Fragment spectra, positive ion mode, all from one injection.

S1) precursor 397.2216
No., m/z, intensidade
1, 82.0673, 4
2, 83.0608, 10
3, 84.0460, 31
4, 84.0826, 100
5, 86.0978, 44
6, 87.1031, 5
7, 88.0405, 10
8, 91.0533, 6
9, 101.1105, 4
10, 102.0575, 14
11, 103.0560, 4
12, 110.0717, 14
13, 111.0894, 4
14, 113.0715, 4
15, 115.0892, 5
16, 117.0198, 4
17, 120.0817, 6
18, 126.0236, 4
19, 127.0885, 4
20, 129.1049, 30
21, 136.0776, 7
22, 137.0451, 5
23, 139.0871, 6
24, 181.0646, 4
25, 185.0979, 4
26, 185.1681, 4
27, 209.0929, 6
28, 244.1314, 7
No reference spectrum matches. Formula: undetermined. Fragments with one fitting formula: 115.0892 C5H11N2O+, 102.0575 C4H8NO2+, 88.0405 C3H6NO2+, 86.0978 C5H12N+, 84.0826 C5H10N+, 84.0460 C4H6NO+. Elutes at 129 s.

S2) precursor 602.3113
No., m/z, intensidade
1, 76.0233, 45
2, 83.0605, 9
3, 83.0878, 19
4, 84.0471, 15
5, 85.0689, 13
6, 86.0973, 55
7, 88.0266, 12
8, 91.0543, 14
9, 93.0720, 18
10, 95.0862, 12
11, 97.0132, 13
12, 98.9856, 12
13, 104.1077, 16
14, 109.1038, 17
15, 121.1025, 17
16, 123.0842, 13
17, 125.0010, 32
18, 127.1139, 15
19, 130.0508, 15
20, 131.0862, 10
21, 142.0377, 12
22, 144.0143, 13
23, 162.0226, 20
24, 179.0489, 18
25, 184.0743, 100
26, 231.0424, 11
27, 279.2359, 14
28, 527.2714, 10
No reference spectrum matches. Formula: undetermined. Fragments with one fitting formula: 109.1038 C8H13+, 104.1077 C5H14NO+, 93.0720 C7H9+, 86.0973 C5H12N+, 83.0878 C6H11+. Elutes at 163 s.

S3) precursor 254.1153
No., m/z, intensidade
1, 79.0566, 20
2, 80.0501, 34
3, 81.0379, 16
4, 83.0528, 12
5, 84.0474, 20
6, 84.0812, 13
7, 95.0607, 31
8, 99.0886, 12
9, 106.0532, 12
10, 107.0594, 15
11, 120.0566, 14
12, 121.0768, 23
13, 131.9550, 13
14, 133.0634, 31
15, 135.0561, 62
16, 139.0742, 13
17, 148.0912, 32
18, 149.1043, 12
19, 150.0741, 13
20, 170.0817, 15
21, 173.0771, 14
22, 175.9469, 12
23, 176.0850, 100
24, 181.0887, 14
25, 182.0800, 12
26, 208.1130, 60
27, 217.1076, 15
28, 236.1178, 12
Best ion formula, uncertain: C11H16N3O4+. A better scan would help confirm this. Elutes at 134 s.

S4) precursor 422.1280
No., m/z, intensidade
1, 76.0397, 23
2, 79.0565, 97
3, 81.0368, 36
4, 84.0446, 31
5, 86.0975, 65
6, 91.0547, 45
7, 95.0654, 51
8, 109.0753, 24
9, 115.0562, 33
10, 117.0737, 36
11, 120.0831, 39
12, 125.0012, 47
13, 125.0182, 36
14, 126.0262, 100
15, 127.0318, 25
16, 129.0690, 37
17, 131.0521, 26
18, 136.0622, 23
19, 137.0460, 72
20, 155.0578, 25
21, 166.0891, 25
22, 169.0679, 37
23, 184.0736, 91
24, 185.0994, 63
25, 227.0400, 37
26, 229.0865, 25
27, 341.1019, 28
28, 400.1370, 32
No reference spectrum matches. Formula: undetermined. Fragments with one fitting formula: 86.0975 C5H12N+, 79.0565 C6H7+, 76.0397 C2H6NO2+. Elutes at 143 s.

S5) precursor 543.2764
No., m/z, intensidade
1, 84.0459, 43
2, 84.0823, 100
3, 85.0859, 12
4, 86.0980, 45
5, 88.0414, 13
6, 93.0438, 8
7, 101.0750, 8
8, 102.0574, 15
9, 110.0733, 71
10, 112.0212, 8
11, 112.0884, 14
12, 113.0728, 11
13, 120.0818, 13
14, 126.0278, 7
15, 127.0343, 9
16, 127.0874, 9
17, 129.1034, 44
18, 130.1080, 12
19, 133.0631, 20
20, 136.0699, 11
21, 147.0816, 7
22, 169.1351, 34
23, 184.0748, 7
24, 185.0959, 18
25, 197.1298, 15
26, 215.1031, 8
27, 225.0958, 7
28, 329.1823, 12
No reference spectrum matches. Formula: undetermined. Fragments with one fitting formula: 113.0728 C5H9N2O+, 102.0574 C4H8NO2+, 88.0414 C3H6NO2+, 86.0980 C5H12N+, 84.0823 C5H10N+, 84.0459 C4H6NO+. Elutes at 130 s.

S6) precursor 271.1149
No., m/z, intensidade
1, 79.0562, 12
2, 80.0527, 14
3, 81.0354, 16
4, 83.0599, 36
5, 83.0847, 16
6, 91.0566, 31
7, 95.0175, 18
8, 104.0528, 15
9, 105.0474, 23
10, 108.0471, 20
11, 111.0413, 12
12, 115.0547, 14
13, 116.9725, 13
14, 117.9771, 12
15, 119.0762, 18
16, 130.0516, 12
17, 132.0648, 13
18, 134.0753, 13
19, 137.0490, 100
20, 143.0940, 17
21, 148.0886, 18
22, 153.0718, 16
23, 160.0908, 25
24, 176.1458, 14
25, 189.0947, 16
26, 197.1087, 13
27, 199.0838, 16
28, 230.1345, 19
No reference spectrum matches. Formula: undetermined. Fragments with one fitting formula: 132.0648 C5H10NO3+, 83.0847 C6H11+, 79.0562 C6H7+. Elutes at 334 s.

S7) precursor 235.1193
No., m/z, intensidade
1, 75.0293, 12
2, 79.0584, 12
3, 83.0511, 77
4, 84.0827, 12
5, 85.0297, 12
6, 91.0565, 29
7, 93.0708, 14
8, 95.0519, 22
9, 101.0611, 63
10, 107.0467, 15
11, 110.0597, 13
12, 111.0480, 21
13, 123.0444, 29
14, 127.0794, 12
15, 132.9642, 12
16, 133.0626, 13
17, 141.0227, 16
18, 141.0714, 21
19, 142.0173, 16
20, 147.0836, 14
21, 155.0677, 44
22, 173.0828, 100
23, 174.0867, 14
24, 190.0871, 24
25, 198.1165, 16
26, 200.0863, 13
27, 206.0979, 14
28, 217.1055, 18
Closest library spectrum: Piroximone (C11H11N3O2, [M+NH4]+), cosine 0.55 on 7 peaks; too weak to name it. Formula candidates: C11H15N4O2+ (score 0.24, explains 57%). Fragments with one fitting formula: 85.0297 C4H5O2+, 84.0827 C5H10N+. Elutes at 135 s.

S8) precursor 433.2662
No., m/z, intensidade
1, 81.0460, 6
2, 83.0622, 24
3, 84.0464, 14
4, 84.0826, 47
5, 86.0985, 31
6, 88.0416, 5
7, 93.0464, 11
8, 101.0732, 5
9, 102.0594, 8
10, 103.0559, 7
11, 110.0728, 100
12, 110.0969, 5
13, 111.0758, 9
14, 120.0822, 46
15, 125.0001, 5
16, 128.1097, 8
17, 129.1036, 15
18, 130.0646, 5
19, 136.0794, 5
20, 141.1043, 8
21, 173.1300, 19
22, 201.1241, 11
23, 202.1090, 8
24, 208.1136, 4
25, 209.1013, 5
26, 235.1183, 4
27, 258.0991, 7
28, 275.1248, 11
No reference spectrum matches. Formula: undetermined. Fragments with one fitting formula: 101.0732 C4H9N2O+, 86.0985 C5H12N+, 84.0826 C5H10N+, 84.0464 C4H6NO+, 83.0622 C4H7N2+, 81.0460 C4H5N2+. Elutes at 132 s.

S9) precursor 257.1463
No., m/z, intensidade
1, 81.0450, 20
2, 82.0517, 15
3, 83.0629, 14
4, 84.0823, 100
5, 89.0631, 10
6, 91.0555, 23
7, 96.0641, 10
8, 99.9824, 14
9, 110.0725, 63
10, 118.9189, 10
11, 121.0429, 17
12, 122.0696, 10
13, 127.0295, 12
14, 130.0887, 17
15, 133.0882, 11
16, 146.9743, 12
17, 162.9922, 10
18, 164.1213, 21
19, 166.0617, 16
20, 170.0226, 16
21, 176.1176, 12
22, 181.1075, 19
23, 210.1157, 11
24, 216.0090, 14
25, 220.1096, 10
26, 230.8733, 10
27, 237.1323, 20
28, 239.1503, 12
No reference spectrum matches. Formula: undetermined. Fragments with one fitting formula: 84.0823 C5H10N+, 83.0629 C4H7N2+. Elutes at 127 s.

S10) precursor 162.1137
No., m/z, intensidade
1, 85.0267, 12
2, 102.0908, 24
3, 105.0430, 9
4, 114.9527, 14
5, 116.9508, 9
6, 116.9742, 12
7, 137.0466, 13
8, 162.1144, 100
Best ion formula, uncertain: C7H16NO3+. Elutes at 270 s.

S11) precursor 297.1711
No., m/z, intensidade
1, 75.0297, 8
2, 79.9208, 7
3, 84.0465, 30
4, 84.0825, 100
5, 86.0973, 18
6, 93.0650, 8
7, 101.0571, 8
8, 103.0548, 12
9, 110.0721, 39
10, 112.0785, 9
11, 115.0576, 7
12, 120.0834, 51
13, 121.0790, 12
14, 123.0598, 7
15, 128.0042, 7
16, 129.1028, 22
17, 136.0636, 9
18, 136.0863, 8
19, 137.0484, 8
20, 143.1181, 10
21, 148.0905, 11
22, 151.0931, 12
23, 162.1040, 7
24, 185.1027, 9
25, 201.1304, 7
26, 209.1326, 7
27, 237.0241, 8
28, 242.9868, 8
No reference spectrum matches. Formula candidates: C17H21N4O+ (score 0.22, explains 81%). Fragments with one fitting formula: 112.0785 C6H10NO+, 86.0973 C5H12N+, 84.0825 C5H10N+, 84.0465 C4H6NO+. Elutes at 133 s.

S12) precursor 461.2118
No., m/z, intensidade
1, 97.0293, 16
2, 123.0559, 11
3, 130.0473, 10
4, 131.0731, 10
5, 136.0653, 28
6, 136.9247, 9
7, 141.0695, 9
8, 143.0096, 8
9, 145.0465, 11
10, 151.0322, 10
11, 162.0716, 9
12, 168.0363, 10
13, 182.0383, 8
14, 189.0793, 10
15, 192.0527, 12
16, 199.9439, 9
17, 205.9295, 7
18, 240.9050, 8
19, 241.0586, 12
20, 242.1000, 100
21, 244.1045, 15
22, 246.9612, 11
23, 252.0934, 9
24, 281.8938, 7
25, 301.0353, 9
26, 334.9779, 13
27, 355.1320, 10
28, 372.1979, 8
Best ion formula, uncertain: C18H34N2NaO10+. Another ion of the same compound would help confirm this. Confidence 0.62. Elutes at 91 s.
Annotated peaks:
  97.0293: C5H5O2+
  130.0473: C3H9NNaO3+
  131.0731: C6H11O3+
  143.0096: C4H3N2O4+
  189.0793: C8H13O5+
  192.0527: C6H10NO6+
  355.1320: C10H24N2NaO10+

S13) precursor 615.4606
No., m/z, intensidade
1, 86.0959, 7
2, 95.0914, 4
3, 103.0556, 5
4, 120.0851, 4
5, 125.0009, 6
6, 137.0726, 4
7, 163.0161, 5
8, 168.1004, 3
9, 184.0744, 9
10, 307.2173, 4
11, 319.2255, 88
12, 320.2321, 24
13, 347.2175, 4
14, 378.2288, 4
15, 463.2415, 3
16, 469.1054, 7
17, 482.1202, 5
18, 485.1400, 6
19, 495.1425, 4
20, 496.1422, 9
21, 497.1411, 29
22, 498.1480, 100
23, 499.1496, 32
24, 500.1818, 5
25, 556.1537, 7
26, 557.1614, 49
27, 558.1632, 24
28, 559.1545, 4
Best ion formula, uncertain: C36H64NaO6+. A better scan would help confirm this. Much of the strong signal is not assigned to this ion. Elutes at 223 s.

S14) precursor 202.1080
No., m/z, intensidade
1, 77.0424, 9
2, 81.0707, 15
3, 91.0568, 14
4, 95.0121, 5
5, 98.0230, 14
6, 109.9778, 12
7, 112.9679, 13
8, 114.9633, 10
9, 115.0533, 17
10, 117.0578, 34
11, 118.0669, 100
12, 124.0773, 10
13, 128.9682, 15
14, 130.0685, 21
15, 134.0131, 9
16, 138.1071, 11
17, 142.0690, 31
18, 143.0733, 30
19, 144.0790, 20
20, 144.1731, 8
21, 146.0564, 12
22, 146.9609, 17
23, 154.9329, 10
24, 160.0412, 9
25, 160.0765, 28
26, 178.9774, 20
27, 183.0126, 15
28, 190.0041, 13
Best ion formula, uncertain: C9H16NO4+. A better scan would help confirm this. Elutes at 87 s.

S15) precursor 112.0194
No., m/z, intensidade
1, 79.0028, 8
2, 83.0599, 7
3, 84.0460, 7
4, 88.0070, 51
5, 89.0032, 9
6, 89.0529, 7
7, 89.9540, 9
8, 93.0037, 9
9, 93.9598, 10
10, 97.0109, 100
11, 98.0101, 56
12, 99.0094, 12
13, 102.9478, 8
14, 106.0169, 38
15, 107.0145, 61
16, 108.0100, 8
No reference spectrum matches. Formula: undetermined. Elutes at 306 s.

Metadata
Sample origin: Mus musculus
Instrument: maXis
Material: heart tissue
Health: uninfected control
Project: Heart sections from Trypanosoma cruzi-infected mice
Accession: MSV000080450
